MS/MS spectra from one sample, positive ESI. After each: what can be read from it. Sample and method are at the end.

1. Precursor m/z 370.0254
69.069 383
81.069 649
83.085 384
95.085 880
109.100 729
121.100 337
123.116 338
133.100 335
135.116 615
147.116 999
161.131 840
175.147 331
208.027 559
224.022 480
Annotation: Fragments with one fitting formula: 161.131 C12H17+, 147.116 C11H15+, 135.116 C10H15+, 133.100 C10H13+, 123.116 C9H15+, 121.100 C9H13+, 109.100 C8H13+, 95.085 C7H11+, 83.085 C6H11+, 81.069 C6H9+, 69.069 C5H9+. No formula scored well. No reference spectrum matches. RT 388 s.

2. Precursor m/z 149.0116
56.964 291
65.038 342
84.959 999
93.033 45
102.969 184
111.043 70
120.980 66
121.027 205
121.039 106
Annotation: Mass differences fit C2H6O to 102.969. No formula scored well. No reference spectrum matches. RT 388 s.

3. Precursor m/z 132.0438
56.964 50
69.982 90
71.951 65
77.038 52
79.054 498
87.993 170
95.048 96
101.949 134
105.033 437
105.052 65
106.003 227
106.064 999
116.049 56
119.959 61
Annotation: Tentative composition C8H6NO+. Much of the strong signal is not assigned to this ion. RT 389 s.

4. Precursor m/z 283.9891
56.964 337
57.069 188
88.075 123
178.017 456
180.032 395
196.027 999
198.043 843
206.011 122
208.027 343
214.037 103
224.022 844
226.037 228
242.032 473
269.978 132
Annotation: Reads as metal adduct ion. Confidence 0.57. RT 389 s.

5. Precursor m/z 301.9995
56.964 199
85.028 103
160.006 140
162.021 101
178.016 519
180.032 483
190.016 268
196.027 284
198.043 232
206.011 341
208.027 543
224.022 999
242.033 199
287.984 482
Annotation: Likely calcium adduct ion: CaC9H12NO6S+. Confidence 0.65. RT 389 s.

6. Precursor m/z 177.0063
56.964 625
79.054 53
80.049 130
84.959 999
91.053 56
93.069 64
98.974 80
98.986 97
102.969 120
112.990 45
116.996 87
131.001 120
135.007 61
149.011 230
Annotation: Likely calcium adduct ion: CaC4H9O5+. Confidence 0.90. RT 389 s.

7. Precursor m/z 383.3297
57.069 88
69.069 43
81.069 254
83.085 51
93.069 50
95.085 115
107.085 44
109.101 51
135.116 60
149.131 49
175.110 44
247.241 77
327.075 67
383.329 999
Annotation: Tentatively 3,5-cholestadien-7-one, CC(C)CCCC(C)C1CCC2C3C(=O)C=C4C=CCCC4(C)C3CCC12C or a related isomer (C27H42O, [M+H]+). Confidence 0.51. RT 389 s.
Structure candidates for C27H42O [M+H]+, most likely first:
  41% 3,5-cholestadien-7-one, CC(C)CCCC(C)C1CCC2C3C(=O)C=C4C=CCCC4(C)C3CCC12C
  20% CC(C)CCCC(C)C1CCC2C3=CC=C4CC(=O)CCC4(C)C3CCC21C
  6% CC(C)CCCC(C)C1CCC2C3=CC(=O)C4CC=CCC4(C)C3CCC21C
  33% other
Assigned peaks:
  57.069 C4H9+
  69.069 C5H9+
  81.069 C6H9+
  83.085 C6H11+
  93.069 C7H9+
  95.085 C7H11+
  107.085 C8H11+
  109.101 C8H13+
  135.116 C10H15+
  149.131 C11H17+
  175.110 C12H15O+
  247.241 C18H31+
  383.329 C27H43O+ precursor

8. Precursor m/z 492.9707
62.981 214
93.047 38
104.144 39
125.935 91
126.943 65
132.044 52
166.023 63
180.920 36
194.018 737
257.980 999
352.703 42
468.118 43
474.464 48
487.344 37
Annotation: Reads as inorganic or metal-containing ion. Confidence 0.80. RT 389 s.

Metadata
Organism or sample type: Homo sapiens
MS platform: Orbitrap Fusion Lumos
Study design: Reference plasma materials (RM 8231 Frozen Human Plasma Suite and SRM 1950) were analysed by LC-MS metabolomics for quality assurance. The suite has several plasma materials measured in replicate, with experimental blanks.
Material: plasma (NIST RM 8231 suite)
Group: suite 1 material B
Method: C18 HSS T3, positive mode
Extract: cold ethanol protein precipitation
Study: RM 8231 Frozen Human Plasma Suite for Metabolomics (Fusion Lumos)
